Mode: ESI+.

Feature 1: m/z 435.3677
mz = 133.085 h = 14
mz = 134.088 h = 7
mz = 151.093 h = 3
mz = 177.110 h = 9
mz = 178.113 h = 3
mz = 195.124 h = 7
mz = 239.149 h = 100 annotation = C10H23O6+
mz = 240.152 h = 16
Identity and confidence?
Ion formula probably C24H51O6+. This ion alone may not settle the call. It comes off at 7.8 min.

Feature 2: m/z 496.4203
mz = 119.087 h = 5
mz = 133.086 h = 17
mz = 137.096 h = 9 annotation = C9H13O+
mz = 163.077 h = 6
mz = 165.088 h = 8
mz = 177.110 h = 10
mz = 221.189 h = 22 annotation = C15H25O+
mz = 222.200 h = 10
mz = 239.134 h = 10
mz = 283.175 h = 100 annotation = C12H27O7+
mz = 284.176 h = 22
mz = 285.179 h = 5
mz = 313.270 h = 21
mz = 314.276 h = 9
mz = 315.178 h = 6
mz = 477.355 h = 24
mz = 478.361 h = 7
mz = 496.413 h = 12
Which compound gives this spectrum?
Likely formula C26H54O7 ([M+NH4]+, ion C26H58NO7+). It comes off at 7.8 min.
Possible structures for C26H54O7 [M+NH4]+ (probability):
- 3,6,9,12,15,18-Hexaoxadotriacontan-1-ol, CCCCCCCCCCCCCCOCCOCCOCCOCCOCCOCCO (46%)
- not listed (54%)

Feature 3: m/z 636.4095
mz = 105.033 h = 10 annotation = C7H5O+
mz = 121.063 h = 3
mz = 147.082 h = 3
mz = 149.059 h = 100 annotation = C9H9O2+
mz = 150.060 h = 11
mz = 157.098 h = 3
mz = 173.101 h = 3
mz = 193.084 h = 4
mz = 209.116 h = 4
mz = 233.187 h = 8
mz = 277.214 h = 5 annotation = C18H29O2+
mz = 313.272 h = 7 annotation = C19H37O3+
mz = 314.282 h = 3
mz = 601.445 h = 3
mz = 620.393 h = 4
mz = 633.355 h = 3
mz = 634.343 h = 4
mz = 636.409 h = 53 annotation = C35H58NO9+ precursor
Best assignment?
Likely formula C35H54O9 ([M+NH4]+, ion C35H58NO9+). Likely class: Benzene and substituted derivatives. It comes off at 8.0 min.
Possible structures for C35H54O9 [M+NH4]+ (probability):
- CC(C)(C)CC(C)(C)c1ccc(OCCOCCOCCOCCOCCOCCOCCOC(=O)c2ccccc2)cc1 (in silico) (17%)
- CCCCCCCCc1ccc(OCCOCCOCCOCCOCCOCCOCCOC(=O)c2ccccc2)cc1 (4%)
- not listed (79%)

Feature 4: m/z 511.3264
mz = 107.083 h = 4
mz = 109.065 h = 4
mz = 109.097 h = 5
mz = 119.087 h = 4
mz = 121.100 h = 5
mz = 123.080 h = 10 annotation = C8H11O+
mz = 151.148 h = 4 annotation = C11H19+
mz = 153.091 h = 4
mz = 171.065 h = 4
mz = 171.116 h = 4
mz = 203.183 h = 4
mz = 207.170 h = 4
mz = 208.178 h = 5
mz = 221.190 h = 100 annotation = C15H25O+
mz = 222.192 h = 8
mz = 285.130 h = 4
mz = 313.276 h = 4
mz = 511.324 h = 28 annotation = C28H47O8+ precursor
Annotation?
Ion formula probably C28H47O8+. It comes off at 8.1 min.

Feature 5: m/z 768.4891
mz = 105.031 h = 9
mz = 107.096 h = 3
mz = 109.099 h = 6
mz = 121.064 h = 4 annotation = C8H9O+
mz = 121.103 h = 6
mz = 149.060 h = 100 annotation = C9H9O2+
mz = 150.062 h = 12
mz = 151.068 h = 4
mz = 159.080 h = 4 annotation = C11H11O+
mz = 165.090 h = 9 annotation = C10H13O2+
mz = 175.109 h = 4
mz = 193.087 h = 10 annotation = C11H13O3+
mz = 233.187 h = 10
mz = 277.216 h = 10 annotation = C18H29O2+
mz = 309.165 h = 3
mz = 313.272 h = 13 annotation = C19H37O3+
mz = 497.308 h = 5 annotation = C27H45O8+
mz = 768.486 h = 73 annotation = C41H70NO12+ precursor
Identity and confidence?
Likely formula C41H66O12 ([M+NH4]+, ion C41H70NO12+). Likely class: Benzene and substituted derivatives. It comes off at 7.8 min.
Possible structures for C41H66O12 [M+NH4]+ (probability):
- CCCCCCCCc1ccc(OCCOCCOCCOCCOCCOCCOCCOCCOCCOCCOC(=O)c2ccccc2)cc1 (46%)
- CC(C)(C)CC(C)(C)c1ccc(OCCOCCOCCOCCOCCOCCOCCOCCOCCOCCOC(=O)c2ccccc2)cc1 (in silico) (7%)
- not listed (47%)

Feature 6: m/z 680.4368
mz = 103.055 h = 2
mz = 105.033 h = 9 annotation = C7H5O+
mz = 121.064 h = 4
mz = 135.080 h = 1
mz = 147.080 h = 2
mz = 148.087 h = 1
mz = 149.060 h = 100 annotation = C9H9O2+
mz = 150.062 h = 10
mz = 161.098 h = 1
mz = 165.088 h = 2
mz = 177.122 h = 1
mz = 193.086 h = 1
mz = 233.190 h = 9 annotation = C16H25O+
mz = 234.193 h = 1
mz = 277.217 h = 3
mz = 313.268 h = 1
mz = 678.427 h = 2
mz = 680.437 h = 46 annotation = C37H62NO10+ precursor
Best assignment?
Tentatively CCCCCCCCc1ccc(OCCOCCOCCOCCOCCOCCOCCOCCOC(=O)c2ccccc2)cc1 (C37H58O10, [M+NH4]+). It comes off at 8.0 min.
Possible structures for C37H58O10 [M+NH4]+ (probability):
- CCCCCCCCc1ccc(OCCOCCOCCOCCOCCOCCOCCOCCOC(=O)c2ccccc2)cc1 (68%)
- not listed (32%)

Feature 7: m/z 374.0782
mz = 124.020 h = 6
mz = 131.085 h = 4
mz = 133.087 h = 5
mz = 138.098 h = 3
mz = 157.100 h = 4
mz = 171.081 h = 3
mz = 224.040 h = 58 annotation = C13H8N2S+•
mz = 225.044 h = 14
mz = 226.038 h = 3
mz = 257.020 h = 35 annotation = C13H9N2S2+
mz = 258.020 h = 4
mz = 259.025 h = 4
mz = 374.078 h = 100 annotation = C21H16N3S2+ precursor
Best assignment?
Likely formula C21H15N3S2 ([M+H]+, ion C21H16N3S2+). It comes off at 7.6 min.

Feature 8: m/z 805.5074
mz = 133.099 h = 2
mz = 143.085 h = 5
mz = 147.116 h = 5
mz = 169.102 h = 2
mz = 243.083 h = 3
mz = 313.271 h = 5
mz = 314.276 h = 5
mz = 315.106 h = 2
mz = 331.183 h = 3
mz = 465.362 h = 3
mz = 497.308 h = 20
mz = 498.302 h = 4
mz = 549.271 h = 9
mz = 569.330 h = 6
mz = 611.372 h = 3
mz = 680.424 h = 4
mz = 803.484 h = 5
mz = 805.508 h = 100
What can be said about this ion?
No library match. No formula scored well. Fragments with one fitting formula: 169.102 C13H13+, 147.116 C11H15+, 143.085 C11H11+. It comes off at 8.1 min.

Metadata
Organism or sample type: Cyanobacteria
Instrument: maXis
Study design: A library of fractions from cyanobacterial collections was profiled by LC-MS/MS for natural product discovery on plates 32, 33 and 34. Runs are fractions of different collections plus solvent blanks; no experimental groups are compared.
Study: Cyanobacteria Plate 32 33 34
MassIVE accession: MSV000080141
